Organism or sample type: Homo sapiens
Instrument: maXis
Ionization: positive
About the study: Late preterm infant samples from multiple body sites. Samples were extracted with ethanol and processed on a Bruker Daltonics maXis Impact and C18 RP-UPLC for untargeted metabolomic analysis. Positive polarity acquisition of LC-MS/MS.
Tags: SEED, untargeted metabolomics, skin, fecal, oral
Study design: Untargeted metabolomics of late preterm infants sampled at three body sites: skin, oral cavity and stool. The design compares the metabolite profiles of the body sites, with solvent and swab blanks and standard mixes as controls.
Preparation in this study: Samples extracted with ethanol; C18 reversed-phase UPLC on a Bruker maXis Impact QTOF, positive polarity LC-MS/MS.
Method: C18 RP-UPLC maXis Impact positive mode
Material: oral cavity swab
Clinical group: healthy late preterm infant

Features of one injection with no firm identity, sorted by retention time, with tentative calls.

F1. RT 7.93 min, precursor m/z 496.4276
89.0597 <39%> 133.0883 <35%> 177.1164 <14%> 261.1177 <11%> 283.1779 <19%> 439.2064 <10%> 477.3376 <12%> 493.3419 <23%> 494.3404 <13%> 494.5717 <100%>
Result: Tentative composition C26H58NO7+. This scan alone may not settle the call.

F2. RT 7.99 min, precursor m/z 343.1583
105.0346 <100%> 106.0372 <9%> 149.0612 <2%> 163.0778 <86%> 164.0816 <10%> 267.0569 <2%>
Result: Tentatively Di(propylene glycol) dibenzoate, CC(COCC(C)OC(=O)c1ccccc1)OC(=O)c1ccccc1 (C20H22O5, [M+H]+). Confidence 0.61.
Chance of each structure for C20H22O5 [M+H]+: Di(propylene glycol) dibenzoate, CC(COCC(C)OC(=O)c1ccccc1)OC(=O)c1ccccc1 (0.61) | 2-(2-benzoyloxypropoxy)propyl benzoate, CC(COC(=O)c1ccccc1)OCC(C)OC(=O)c1ccccc1 (0.11) | 3-(3-benzoyloxypropoxy)propyl benzoate, O=C(OCCCOCCCOC(=O)c1ccccc1)c1ccccc1 (0.10) | 2-(1-benzoyloxypropan-2-yloxy)propyl benzoate, CC(COC(=O)c1ccccc1)OC(C)COC(=O)c1ccccc1 (0.09) | not listed (0.09)

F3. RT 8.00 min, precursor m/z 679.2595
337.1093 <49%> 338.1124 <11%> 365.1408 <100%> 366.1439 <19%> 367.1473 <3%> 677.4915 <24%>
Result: Tentative formulas, best first: C33H43O15+ (85% of fragment height). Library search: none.
